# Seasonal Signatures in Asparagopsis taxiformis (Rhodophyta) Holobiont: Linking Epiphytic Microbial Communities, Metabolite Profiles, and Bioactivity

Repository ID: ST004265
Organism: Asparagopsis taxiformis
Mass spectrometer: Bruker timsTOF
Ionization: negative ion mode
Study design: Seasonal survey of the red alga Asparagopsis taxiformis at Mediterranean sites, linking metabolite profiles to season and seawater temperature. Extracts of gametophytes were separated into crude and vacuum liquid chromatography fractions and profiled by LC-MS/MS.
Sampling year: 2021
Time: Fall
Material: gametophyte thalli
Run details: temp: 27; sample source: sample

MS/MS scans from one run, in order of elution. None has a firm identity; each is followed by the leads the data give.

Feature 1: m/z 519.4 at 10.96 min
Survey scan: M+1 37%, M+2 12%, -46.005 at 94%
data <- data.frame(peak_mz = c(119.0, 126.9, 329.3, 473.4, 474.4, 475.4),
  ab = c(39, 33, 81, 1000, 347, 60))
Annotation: Best ion formula, uncertain: C28H55O8-. This scan alone may not settle the call. (p = 0.80)

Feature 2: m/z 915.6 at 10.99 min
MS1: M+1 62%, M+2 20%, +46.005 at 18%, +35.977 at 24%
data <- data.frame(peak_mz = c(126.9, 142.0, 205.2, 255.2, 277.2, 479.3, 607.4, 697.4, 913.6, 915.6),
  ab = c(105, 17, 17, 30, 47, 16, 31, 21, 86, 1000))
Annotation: Best ion formula, uncertain: C56H83O10-. This scan alone may not settle the call.

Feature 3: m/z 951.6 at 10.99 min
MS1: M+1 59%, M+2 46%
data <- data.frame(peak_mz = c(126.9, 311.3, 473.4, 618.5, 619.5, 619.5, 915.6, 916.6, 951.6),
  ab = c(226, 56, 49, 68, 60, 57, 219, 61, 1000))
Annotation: C56H84ClO10-; most likely C56H84O10 as [M+Cl]-. No structure assigned. This ion alone may not settle the call. (p = 0.77)

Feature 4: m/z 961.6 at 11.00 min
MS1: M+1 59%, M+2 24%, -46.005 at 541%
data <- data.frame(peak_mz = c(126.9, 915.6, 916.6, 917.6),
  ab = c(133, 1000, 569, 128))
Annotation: Best ion formula, uncertain: C57H85O12-. This ion alone may not settle the call. (p = 0.79)

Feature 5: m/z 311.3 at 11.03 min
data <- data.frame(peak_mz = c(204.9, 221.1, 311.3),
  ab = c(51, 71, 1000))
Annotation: Composition C20H39O2-; not identified further. This scan alone may not settle the call.

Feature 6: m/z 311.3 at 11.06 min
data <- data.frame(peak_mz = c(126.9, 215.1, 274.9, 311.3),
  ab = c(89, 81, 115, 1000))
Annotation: Composition C20H39O2-; not identified further. This scan alone may not settle the call.

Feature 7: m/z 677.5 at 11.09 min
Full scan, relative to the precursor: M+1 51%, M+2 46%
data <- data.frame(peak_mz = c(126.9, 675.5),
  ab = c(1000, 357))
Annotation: Reads as inorganic or metal-containing ion. This scan alone may not settle the call. (p = 0.78)

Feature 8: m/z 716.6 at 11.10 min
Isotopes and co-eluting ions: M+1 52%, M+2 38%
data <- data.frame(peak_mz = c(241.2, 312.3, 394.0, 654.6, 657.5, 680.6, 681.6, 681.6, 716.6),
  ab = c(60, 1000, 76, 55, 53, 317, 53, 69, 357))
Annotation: Best ion formula, uncertain: C42H83ClNO5-. This ion alone may not settle the call. (p = 0.61)

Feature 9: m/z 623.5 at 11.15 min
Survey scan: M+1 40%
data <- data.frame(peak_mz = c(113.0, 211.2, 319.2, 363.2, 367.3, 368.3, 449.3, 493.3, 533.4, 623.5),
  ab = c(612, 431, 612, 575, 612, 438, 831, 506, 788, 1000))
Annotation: C36H63O8-; most likely C36H64O8 as [M-H]-. No structure assigned. This scan alone may not settle the call. (p = 0.75)

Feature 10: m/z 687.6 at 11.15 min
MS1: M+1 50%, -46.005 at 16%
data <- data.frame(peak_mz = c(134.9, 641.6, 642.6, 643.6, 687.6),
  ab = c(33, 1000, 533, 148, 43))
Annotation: Reads as inorganic or metal-containing ion. This scan alone may not settle the call. (p = 0.73)

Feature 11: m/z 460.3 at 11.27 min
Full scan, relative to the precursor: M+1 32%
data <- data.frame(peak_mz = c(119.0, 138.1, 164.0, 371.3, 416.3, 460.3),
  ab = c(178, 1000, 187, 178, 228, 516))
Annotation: Composition C28H46NO4-; not identified further. This scan alone may not settle the call. (p = 0.92).
Ranked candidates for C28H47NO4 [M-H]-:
- CC(=CCOC(=O)CCC1=C(C)C(O)=NC1=O)CCCC(C)CCCC(C)CCCC(C)C: 0.22
- something else: 0.78

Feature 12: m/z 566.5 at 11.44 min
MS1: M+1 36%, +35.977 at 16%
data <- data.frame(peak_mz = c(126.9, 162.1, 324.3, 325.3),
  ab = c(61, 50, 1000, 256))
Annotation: [M-H]- of C34H65NO5; a weak lead is NAGly 15:0/17:0, CCCCCCCCCCCCCCC(=O)OC(CCCCCCCC)CCCCCCCC(=O)NCC(=O)O or something close to it. This scan alone may not settle the call. (p = 0.52).
Ranked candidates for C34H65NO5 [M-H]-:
- CC(C)CCCCCCCCCCCC(=O)OC(CCCCCCCCCCCC(C)C)CC(=O)NCC(=O)O: 0.30
- NAGly 15:0/17:0, CCCCCCCCCCCCCCC(=O)OC(CCCCCCCC)CCCCCCCC(=O)NCC(=O)O: 0.07
- something else: 0.63

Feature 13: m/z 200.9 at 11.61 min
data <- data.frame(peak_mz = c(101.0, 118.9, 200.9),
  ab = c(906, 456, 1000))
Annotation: Reads as inorganic or metal-containing ion. This scan alone may not settle the call. (p = 0.78)

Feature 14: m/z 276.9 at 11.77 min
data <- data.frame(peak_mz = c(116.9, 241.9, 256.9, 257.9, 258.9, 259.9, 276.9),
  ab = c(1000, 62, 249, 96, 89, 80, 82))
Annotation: Reads as inorganic or metal-containing ion. This scan alone may not settle the call. (p = 0.77)

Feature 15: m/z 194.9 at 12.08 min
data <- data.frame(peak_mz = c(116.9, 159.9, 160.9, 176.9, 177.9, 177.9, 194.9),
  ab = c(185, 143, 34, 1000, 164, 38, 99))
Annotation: Reads as inorganic or metal-containing ion. This scan alone may not settle the call. (p = 0.78)

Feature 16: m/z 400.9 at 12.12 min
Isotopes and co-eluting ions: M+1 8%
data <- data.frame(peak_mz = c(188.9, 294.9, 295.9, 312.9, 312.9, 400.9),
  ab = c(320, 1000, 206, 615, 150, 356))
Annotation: Reads as inorganic or metal-containing ion. This scan alone may not settle the call. (p = 0.78)

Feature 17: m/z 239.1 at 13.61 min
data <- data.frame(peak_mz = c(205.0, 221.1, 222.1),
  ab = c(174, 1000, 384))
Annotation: C8H15O8-; most likely C8H16O8 as [M-H]-. No structure assigned. This scan alone may not settle the call. (p = 0.78)

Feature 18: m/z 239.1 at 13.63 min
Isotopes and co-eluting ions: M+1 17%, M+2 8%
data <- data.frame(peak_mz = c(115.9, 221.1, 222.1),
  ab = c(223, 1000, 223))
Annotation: Composition C8H15O8-; not identified further. This scan alone may not settle the call.

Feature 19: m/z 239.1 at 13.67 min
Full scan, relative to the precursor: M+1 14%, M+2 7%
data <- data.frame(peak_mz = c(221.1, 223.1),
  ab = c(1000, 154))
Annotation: C8H15O8-; most likely C8H16O8 as [M-H]-. No structure assigned. This scan alone may not settle the call. (p = 0.73)

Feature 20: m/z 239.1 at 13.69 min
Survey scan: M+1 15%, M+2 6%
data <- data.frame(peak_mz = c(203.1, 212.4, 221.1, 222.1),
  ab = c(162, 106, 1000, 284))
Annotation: Composition C8H15O8-; not identified further. This scan alone may not settle the call.

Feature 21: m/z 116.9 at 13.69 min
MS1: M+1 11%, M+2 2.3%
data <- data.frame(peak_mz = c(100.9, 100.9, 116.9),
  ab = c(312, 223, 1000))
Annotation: Reads as inorganic or metal-containing ion. This scan alone may not settle the call. (p = 0.78)

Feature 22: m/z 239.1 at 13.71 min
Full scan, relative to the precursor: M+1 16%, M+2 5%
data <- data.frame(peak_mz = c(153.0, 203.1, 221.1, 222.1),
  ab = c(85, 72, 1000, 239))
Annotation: C8H15O8-; most likely C8H16O8 as [M-H]-. No structure assigned. This scan alone may not settle the call. (p = 0.78)

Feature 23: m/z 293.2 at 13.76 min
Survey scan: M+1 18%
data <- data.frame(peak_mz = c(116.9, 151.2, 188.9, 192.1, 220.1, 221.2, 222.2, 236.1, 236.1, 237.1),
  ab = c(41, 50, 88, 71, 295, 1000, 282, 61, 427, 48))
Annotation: Composition C17H25O4-; not identified further. This scan alone may not settle the call. (p = 0.97)

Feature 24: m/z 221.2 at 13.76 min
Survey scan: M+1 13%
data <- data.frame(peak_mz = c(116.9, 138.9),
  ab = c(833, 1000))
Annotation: Best ion formula, uncertain: C14H21O2-. This scan alone may not settle the call.

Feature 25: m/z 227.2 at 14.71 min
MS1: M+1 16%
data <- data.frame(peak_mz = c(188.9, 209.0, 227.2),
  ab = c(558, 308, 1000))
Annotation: Composition C14H27O2-; not identified further. This scan alone may not settle the call.

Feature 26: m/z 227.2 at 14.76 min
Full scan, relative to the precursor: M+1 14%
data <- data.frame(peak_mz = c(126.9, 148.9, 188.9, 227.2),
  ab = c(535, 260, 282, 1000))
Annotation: Composition C14H27O2-; not identified further. This scan alone may not settle the call.
